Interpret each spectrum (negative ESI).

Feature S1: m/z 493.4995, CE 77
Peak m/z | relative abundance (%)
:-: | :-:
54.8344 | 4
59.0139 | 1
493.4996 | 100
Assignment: Ion formula probably C33H65O2-. A better scan would help confirm this. Observed at 41 s.

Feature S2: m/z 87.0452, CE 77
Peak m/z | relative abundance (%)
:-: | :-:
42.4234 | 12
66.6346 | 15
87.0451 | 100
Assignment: Ion formula probably C4H7O2-. A better scan would help confirm this. Observed at 39 s.

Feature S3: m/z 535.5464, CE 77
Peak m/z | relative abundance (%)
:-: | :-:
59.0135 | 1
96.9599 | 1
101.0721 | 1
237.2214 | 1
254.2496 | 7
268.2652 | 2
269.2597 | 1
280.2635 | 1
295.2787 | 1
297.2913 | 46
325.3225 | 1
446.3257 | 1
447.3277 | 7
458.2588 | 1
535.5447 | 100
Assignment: Ion formula probably C36H71O2-. Observed at 41 s.

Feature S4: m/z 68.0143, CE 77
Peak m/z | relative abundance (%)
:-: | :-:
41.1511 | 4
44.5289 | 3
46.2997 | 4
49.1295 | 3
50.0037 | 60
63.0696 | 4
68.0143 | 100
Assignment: Likely formula C3H3NO ([M-H]-, ion C3H2NO-). A better scan would help confirm this. (p = 0.85). Observed at 40 s.
Fragment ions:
- 68.0143 = C3H2NO- precursor
- 50.0037 = C3N- (H2O lost)

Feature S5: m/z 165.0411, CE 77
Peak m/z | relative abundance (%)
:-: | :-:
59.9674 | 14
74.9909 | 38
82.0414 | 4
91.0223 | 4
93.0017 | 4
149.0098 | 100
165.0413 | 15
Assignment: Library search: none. Ranked ion formulas (unconfirmed): C6H13OS2- 0.65. If right, neutral C6H14OS2, [M-H]-. Assuming C6H13OS2-: peaks explained: 149.0098 C5H9OS2-, 91.0223 C3H7OS-, 74.9909 C2H3OS-. Observed at 40 s.

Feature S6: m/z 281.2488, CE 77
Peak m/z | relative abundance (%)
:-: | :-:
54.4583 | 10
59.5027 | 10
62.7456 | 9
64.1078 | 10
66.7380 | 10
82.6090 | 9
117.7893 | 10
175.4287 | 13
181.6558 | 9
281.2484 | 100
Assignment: Ion formula C18H33O2-; adduct and structure open. A better scan would help confirm this. Observed at 39 s.

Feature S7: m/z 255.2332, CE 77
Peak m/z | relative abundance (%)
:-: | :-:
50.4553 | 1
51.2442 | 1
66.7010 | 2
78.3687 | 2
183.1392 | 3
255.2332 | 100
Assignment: Ion formula C16H31O2-; adduct and structure open. A better scan would help confirm this. Observed at 41 s.

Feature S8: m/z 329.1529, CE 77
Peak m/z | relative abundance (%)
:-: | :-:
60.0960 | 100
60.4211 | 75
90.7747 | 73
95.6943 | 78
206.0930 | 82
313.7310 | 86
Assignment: Ion formula probably C17H26ClO4-. A better scan would help confirm this. Much of the strong signal is not assigned to this ion. Observed at 38 s.

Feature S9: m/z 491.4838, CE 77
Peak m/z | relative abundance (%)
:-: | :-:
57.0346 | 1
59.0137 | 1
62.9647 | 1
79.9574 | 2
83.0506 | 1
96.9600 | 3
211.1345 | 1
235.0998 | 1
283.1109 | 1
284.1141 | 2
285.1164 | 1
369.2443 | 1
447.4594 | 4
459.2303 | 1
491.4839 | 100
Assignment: Ion formula probably C33H63O2-. Observed at 41 s.

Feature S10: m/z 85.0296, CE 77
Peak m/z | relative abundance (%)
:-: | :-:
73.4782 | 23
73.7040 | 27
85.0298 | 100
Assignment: Ion formula C4H5O2-; adduct and structure open. A better scan would help confirm this. Observed at 38 s.

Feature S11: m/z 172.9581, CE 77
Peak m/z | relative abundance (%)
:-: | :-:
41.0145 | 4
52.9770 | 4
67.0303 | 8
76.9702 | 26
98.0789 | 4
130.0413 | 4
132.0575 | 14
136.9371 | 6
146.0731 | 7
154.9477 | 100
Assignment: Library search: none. Ranked ion formulas (unconfirmed): C5H2ClN2OS- 0.14. Losses from the precursor: H2O to 154.9477. Observed at 39 s.

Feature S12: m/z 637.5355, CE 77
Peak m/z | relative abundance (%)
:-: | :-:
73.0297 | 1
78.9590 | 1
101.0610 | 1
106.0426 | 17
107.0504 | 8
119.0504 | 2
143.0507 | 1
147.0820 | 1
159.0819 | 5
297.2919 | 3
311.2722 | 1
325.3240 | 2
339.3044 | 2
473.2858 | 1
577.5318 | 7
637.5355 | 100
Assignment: [M-H]- of C46H70O; best candidate, uncertain: 2-octaprenylphenol, CC(C)=CCCC(C)=CCCC(C)=CCCC(C)=CCCC(C)=CCCC(C)=CCCC(C)=CCCC(C)=CCc1ccccc1O. Likely class: Prenol lipids. (p = 0.70). Observed at 40 s.
Fragment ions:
- 637.5355 = C46H69O- precursor
- 159.0819 = C11H11O-
- 147.0820 = C10H11O-
- 143.0507 = C10H7O-
- 119.0504 = C8H7O-
- 107.0504 = C7H7O-
- 106.0426 = C7H6O-•
Structure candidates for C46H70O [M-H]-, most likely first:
- 2-octaprenylphenol, CC(C)=CCCC(C)=CCCC(C)=CCCC(C)=CCCC(C)=CCCC(C)=CCCC(C)=CCCC(C)=CCc1ccccc1O: 70%
- something else: 30%

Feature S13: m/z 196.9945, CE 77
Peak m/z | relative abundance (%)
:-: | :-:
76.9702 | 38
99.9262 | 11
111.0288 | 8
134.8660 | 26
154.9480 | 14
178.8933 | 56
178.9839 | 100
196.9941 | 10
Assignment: Likely inorganic or metal-containing ion. (p = 0.80) The spectrum may be mixed. Observed at 38 s.

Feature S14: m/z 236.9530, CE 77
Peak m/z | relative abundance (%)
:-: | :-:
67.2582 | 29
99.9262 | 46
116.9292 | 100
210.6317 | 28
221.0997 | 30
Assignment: Likely inorganic or metal-containing ion. A better scan would help confirm this. (p = 0.78). Observed at 39 s.

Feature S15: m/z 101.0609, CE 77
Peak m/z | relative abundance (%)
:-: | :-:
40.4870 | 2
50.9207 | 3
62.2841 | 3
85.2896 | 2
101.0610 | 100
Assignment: Ion formula C5H9O2-; adduct and structure open. A better scan would help confirm this. Observed at 38 s.

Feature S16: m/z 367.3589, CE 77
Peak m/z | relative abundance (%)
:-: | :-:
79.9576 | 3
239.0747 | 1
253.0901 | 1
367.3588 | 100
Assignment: Ion formula probably C24H47O2-. Observed at 42 s.

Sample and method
Source: Escherichia coli
Mass spectrometer: Thermo Orbitrap Exploris 240
Run details: strain: clinical isolate; material: bacterial cell pellet; dose: 4x MIC; time: 4 h
Data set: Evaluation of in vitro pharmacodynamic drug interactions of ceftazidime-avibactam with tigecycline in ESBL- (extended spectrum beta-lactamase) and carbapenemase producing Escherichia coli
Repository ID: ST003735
